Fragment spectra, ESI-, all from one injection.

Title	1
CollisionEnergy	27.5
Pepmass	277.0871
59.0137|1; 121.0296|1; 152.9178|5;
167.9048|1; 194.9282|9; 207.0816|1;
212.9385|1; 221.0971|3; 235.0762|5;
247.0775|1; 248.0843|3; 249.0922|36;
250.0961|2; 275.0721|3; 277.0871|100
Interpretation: Ion C18H13O3-, likely [M-H]- of C18H14O3; structure open. Estimated probability 0.73.
Peak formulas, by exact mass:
277.0871 = precursor
249.0922 = C17H13O2-
235.0762 = C16H11O2-
221.0971 = C16H13O-
Candidates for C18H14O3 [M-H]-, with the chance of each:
Dihydrotanshinone i, Cc1cccc2c3c(ccc12)C1=C(C(=O)C3=O)C(C)CO1: 0.20
4,6-diphenylbenzene-1,2,3-triol, Oc1c(-c2ccccc2)cc(-c2ccccc2)c(O)c1O: 0.05
something else: 0.75

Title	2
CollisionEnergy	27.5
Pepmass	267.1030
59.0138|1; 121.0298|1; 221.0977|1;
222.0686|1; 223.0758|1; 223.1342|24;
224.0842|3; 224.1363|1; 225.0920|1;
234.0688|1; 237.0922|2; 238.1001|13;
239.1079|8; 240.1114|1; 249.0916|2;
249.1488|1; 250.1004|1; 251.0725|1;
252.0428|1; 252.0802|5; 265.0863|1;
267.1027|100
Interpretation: Ion formula C17H15O3-; adduct and structure open. Estimated probability 1.00.
Peak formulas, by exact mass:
267.1027 = precursor
252.0802 = C16H12O3-•
251.0725 = C16H11O3-
239.1079 = C16H15O2-
238.1001 = C16H14O2-•
237.0922 = C16H13O2-
224.0842 = C15H12O2-•

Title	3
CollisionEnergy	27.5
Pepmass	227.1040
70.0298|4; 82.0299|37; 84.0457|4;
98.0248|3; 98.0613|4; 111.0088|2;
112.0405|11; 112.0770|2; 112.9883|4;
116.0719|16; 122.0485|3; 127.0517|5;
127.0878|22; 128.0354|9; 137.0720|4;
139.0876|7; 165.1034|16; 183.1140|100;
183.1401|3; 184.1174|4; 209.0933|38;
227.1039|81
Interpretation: [M-H]- of C10H16N2O4; probably Pyroglutamylvaline, CC(C)C(NC(=O)C1CCC(=O)N1)C(=O)O or a near isomer. Likely class: Carboxylic acids and derivatives. Estimated probability 0.80.
Peak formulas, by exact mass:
227.1039 = precursor
209.0933 = C10H13N2O3-
183.1140 = C9H15N2O2-
165.1034 = C9H13N2O-
139.0876 = C7H11N2O-
128.0354 = C5H6NO3-
127.0878 = C6H11N2O-
127.0517 = C5H7N2O2-
116.0719 = C5H10NO2-
112.0405 = C5H6NO2-
98.0613 = C5H8NO-
84.0457 = C4H6NO-
82.0299 = C4H4NO-
Candidates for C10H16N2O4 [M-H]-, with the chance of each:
Pyroglutamylvaline, CC(C)C(NC(=O)C1CCC(=O)N1)C(=O)O: 0.80
2-[(5-oxopyrrolidine-2-carbonyl)amino]pentanoic acid, CCCC(NC(=O)C1CCC(=O)N1)C(=O)O: 0.04
something else: 0.16

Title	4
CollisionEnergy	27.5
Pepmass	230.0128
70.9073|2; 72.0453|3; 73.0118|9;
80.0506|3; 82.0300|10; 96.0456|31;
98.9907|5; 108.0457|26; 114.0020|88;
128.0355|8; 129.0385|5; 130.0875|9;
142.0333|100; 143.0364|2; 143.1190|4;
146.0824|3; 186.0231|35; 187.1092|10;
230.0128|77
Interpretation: [M-H]- of C8H9NO5S; best candidate, uncertain: O=C(O)C1CSC2(C(=O)O)CCC(=O)N12. Likely class: Carboxylic acids and derivatives. Estimated probability 0.53.
Peak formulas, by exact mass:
230.0128 = precursor
186.0231 = C7H8NO3S-
142.0333 = C6H8NOS-
128.0355 = C5H6NO3-
114.0020 = C4H4NOS-
108.0457 = C6H6NO-
98.9907 = C4H3OS-
96.0456 = C5H6NO-
82.0300 = C4H4NO-
73.0118 = C3H5S-
Candidates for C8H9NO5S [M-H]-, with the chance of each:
O=C(O)C1CSC2(C(=O)O)CCC(=O)N12: 0.53
something else: 0.47

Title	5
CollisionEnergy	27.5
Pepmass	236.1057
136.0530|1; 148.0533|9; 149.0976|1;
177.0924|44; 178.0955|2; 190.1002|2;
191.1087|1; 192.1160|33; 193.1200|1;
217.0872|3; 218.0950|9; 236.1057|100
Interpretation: Losses from the precursor: H2O to 218.0950, CO2 to 192.1160. Candidate ion formulas, none certain: C9H19NO4P- (85% of fragment height). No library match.

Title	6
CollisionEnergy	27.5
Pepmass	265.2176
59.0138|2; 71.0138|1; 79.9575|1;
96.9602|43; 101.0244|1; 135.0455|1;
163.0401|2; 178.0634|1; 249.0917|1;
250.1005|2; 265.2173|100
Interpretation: Tentative composition C17H29O2-.

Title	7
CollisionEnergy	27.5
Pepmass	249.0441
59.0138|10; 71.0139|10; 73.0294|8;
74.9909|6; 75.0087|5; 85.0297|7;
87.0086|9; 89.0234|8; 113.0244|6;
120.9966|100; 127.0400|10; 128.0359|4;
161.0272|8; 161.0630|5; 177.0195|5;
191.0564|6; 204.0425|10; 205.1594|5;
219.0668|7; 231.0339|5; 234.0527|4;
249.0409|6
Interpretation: Tentative composition C9H13O6S-. Estimated probability 0.83.
Peak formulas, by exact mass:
231.0339 = C9H11O5S-
191.0564 = C7H11O6-
177.0195 = C9H5O4-
161.0272 = C6H9O3S-
127.0400 = C6H7O3-
120.9966 = C3H5O3S-
113.0244 = C5H5O3-
87.0086 = C3H3O3-
85.0297 = C4H5O2-
75.0087 = C2H3O3-
74.9909 = C2H3OS-
73.0294 = C3H5O2-
71.0139 = C3H3O2-
59.0138 = C2H3O2-

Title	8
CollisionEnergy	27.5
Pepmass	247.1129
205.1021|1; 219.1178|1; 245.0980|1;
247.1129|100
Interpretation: Ion C18H15O-, likely [M-H]- of C18H16O; structure open. Estimated probability 0.93.
Peak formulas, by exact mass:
247.1129 = precursor
219.1178 = C17H15-
205.1021 = C16H13-
Candidates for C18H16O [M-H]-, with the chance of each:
CC1CC2=C(CCC2=O)c2ccc3ccccc3c21: 0.06
2-methyl-5-(4-methylnaphthalen-1-yl)phenol, Cc1ccc(-c2ccc(C)c3ccccc23)cc1O: 0.03
2-[(4-methylphenyl)methyl]naphthalen-1-ol, Cc1ccc(Cc2ccc3ccccc3c2O)cc1: 0.03
something else: 0.88

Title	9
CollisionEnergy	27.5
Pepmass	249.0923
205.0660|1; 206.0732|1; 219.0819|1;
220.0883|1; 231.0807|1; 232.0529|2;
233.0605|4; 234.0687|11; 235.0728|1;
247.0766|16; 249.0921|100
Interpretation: Ion C17H13O2-, likely [M-H]- of C17H14O2; structure open.

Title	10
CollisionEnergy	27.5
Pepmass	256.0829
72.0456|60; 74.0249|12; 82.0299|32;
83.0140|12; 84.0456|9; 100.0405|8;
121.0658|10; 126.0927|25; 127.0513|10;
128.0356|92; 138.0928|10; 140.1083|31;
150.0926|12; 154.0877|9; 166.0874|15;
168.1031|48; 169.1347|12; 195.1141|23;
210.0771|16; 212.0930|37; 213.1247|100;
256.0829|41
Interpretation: Ion formula C11H14NO6-; adduct and structure open. Estimated probability 1.00.
Peak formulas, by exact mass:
256.0829 = precursor
212.0930 = C10H14NO4-
210.0771 = C10H12NO4-
168.1031 = C9H14NO2-
166.0874 = C9H12NO2-
154.0877 = C8H12NO2-
150.0926 = C9H12NO-
140.1083 = C8H14NO-
138.0928 = C8H12NO-
128.0356 = C5H6NO3-
126.0927 = C7H12NO-
121.0658 = C8H9O-
100.0405 = C4H6NO2-
84.0456 = C4H6NO-
83.0140 = C4H3O2-
82.0299 = C4H4NO-
74.0249 = C2H4NO2-
72.0456 = C3H6NO-

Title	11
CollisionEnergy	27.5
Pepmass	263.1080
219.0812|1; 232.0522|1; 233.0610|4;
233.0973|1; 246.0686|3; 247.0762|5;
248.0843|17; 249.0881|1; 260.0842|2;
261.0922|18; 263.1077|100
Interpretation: Ion formula C18H15O2-; adduct and structure open. Estimated probability 1.00.
Peak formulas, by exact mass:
263.1077 = precursor
248.0843 = C17H12O2-•
247.0762 = C17H11O2-
233.0610 = C16H9O2-

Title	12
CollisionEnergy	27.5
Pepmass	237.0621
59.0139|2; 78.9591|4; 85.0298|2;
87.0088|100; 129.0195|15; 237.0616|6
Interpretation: [M-H]- of C8H14O8; best candidate, uncertain: O=C(O)C(=O)CC(O)C(O)C(O)C(O)CO. Estimated probability 0.52.
Peak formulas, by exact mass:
237.0616 = precursor
129.0195 = C5H5O4-
87.0088 = C3H3O3-
Candidates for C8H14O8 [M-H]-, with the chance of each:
O=C(O)C(=O)CC(O)C(O)C(O)C(O)CO: 0.52
3-Deoxy-manno-oct-2-ulosonic acid, O=C(O)C1(O)CC(O)C(O)C(C(O)CO)O1: 0.26
something else: 0.22

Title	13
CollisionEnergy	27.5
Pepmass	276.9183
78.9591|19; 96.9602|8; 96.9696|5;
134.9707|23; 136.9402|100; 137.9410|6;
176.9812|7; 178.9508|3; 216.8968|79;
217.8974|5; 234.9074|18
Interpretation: Reads as inorganic or metal-containing ion. Estimated probability 0.80.

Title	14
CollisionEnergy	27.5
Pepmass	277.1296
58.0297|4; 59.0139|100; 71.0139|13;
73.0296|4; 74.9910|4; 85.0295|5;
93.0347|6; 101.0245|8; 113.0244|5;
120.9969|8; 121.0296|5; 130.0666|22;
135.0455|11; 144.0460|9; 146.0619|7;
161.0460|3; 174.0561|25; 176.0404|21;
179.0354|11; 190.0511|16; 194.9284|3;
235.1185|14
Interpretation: Ion C12H21O7-, likely [M-H]- of C12H22O7; structure open. Estimated probability 0.80.
Peak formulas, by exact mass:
235.1185 = C10H19O6-
179.0354 = C9H7O4-
135.0455 = C8H7O2-
121.0296 = C7H5O2-
113.0244 = C5H5O3-
101.0245 = C4H5O3-
93.0347 = C6H5O-
85.0295 = C4H5O2-
73.0296 = C3H5O2-
71.0139 = C3H3O2-
59.0139 = C2H3O2-

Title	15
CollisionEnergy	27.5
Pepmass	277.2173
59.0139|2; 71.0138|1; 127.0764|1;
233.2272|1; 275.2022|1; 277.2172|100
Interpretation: Ion C18H29O2-, likely [M-H]- of C18H30O2; structure open. Likely class: Fatty Acyls. Estimated probability 0.97.
Peak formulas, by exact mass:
277.2172 = precursor
233.2272 = C17H29-
127.0764 = C7H11O2-
71.0138 = C3H3O2-
59.0139 = C2H3O2-

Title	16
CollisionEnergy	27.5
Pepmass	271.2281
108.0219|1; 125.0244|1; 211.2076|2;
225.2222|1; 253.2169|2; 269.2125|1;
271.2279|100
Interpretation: Ion formula C16H31O3-; adduct and structure open.

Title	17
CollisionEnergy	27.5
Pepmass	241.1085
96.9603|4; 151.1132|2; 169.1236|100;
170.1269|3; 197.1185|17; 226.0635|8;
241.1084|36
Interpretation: Tentatively the lipid FA 12:3;O3 (C12H18O5, [M-H]-). Estimated probability 0.75.
Peak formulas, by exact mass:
241.1084 = precursor
197.1185 = C11H17O3-
169.1236 = C10H17O2-

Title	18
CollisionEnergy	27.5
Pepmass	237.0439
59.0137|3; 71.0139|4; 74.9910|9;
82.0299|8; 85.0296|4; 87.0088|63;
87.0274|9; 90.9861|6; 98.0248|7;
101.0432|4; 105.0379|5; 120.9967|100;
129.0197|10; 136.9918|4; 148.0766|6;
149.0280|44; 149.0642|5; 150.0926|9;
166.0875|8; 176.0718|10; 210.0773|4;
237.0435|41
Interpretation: Tentative composition C8H13O6S-. Estimated probability 0.88.
Peak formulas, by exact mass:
237.0435 = precursor
149.0642 = C6H13O2S-
149.0280 = C5H9O3S-
136.9918 = C3H5O4S-
129.0197 = C5H5O4-
120.9967 = C3H5O3S-
105.0379 = C4H9OS-
90.9861 = C2H3O2S-
87.0274 = C4H7S-
87.0088 = C3H3O3-
85.0296 = C4H5O2-
74.9910 = C2H3OS-

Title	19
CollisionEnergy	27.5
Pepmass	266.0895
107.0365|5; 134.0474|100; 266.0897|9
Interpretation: [M-H]- of C10H13N5O4, probably Adenosine, Nc1ncnc2c1ncn2C1OC(CO)C(O)C1O. Estimated probability 0.78.
Peak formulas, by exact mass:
266.0897 = precursor
134.0474 = C5H4N5- deprotonated adenine
107.0365 = C4H3N4-
Candidates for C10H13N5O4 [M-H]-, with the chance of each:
Adenosine, Nc1ncnc2c1ncn2C1OC(CO)C(O)C1O: 0.78
something else: 0.22

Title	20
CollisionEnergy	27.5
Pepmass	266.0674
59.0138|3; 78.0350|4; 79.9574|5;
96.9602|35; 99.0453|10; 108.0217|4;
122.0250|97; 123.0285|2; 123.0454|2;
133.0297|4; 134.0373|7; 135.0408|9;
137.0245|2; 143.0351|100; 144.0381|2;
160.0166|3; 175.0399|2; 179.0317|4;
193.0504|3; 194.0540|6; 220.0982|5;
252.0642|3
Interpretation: Tentative composition C12H12NO6-. Estimated probability 0.68.
Peak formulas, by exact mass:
143.0351 = C6H7O4-
133.0297 = C8H5O2-
122.0250 = C6H4NO2-
99.0453 = C5H7O2-

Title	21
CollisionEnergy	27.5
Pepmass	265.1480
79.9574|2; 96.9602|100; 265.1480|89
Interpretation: [M-H]- of C12H26O4S; probably Dodecyl sulfate, CCCCCCCCCCCCOS(=O)(=O)O or a near isomer. Estimated probability 0.80.
Peak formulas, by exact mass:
265.1480 = precursor
96.9602 = HO4S-
Candidates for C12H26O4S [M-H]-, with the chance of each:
Dodecyl sulfate, CCCCCCCCCCCCOS(=O)(=O)O: 0.80
something else: 0.20

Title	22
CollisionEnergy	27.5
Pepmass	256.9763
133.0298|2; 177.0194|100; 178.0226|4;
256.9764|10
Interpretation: Ion C9H5O7S-, likely [M-H]- of C9H6O7S; structure open. Estimated probability 0.85.
Peak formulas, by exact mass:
256.9764 = precursor
177.0194 = C9H5O4-
Candidates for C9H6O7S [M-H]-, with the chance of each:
(7-hydroxy-2-oxochromen-6-yl) hydrogen sulfate, O=c1ccc2cc(OS(=O)(=O)O)c(O)cc2o1: 0.16
something else: 0.84

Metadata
Study organism: Juncus setchuensis
Acquired on: Q Exactive
Project: Reference metabolome of Juncus setchuensis, several tissues, redundant spectra removed
